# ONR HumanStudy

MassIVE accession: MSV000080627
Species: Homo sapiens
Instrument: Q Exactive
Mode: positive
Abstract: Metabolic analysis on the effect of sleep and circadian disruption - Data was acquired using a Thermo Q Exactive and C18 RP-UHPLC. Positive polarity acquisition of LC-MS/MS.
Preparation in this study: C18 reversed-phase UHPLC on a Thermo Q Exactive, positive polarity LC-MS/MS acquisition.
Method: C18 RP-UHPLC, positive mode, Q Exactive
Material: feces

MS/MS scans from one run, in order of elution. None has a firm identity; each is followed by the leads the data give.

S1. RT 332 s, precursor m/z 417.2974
57.0703 35 C4H9+
67.0549 25 C5H7+
69.0702 33 C5H9+
71.0858 39 C5H11+
81.0700 54 C6H9+
82.0025 37
83.0854 33 C6H11+
93.0706 27 C7H9+
95.0853 59 C7H11+
97.1012 31 C7H13+
109.1009 42 C8H13+
119.0869 35 C9H11+
121.1022 27
149.0941 34
165.0521 134 C7H10NaO3+
165.0887 32 C8H14NaO2+
180.1120 60
195.1025 29 C11H15O3+
208.1070 35
399.2861 58 C24H40NaO3+ loss of H2O
400.2971 26
417.2975 999 C24H42NaO4+ (precursor)
What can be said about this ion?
Ion formula probably C24H42NaO4+.

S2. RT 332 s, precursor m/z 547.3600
57.0706 34 C4H9+
59.0495 64 C3H7O+
67.0550 34 C5H7+
69.0702 44 C5H9+
71.0857 57 C5H11+
81.0699 66 C6H9+
83.0855 40 C6H11+
93.0698 42 C7H9+
95.0491 41 C6H7O+
95.0855 74 C7H11+
97.1020 30 C7H13+
99.0812 31 C6H11O+
107.0866 39 C8H11+
109.1012 57 C8H13+
121.1024 37
123.0816 30
125.0959 56
133.1027 28
249.1088 41 C12H18NaO4+
321.2435 28 C20H33O3+
375.2497 46
547.3608 999 C30H52NaO7+ (precursor)
Identity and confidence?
Likely formula C30H52O7 ([M+Na]+, ion C30H52NaO7+).

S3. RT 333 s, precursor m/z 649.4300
57.0706 178 C4H9+
67.0550 169 C5H7+
69.0706 166 C5H9+
71.0863 161 C5H11+
81.0699 302 C6H9+
83.0857 199 C6H11+
89.0604 159 C4H9O2+
93.0697 258 C7H9+
95.0499 169 C6H7O+
95.0854 435 C7H11+
97.1010 209 C7H13+
99.0813 182 C6H11O+
105.0707 157 C8H9+
107.0855 319 C8H11+
109.1011 350 C8H13+
121.1011 266
123.0818 176
125.0975 333
133.1027 174
135.0819 168
149.0963 215
649.4263 999 C32H66KO10+ (precursor)
What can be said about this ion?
Likely formula C32H66O10 ([M+K]+, ion C32H66KO10+). Another ion of the same compound would help confirm this.
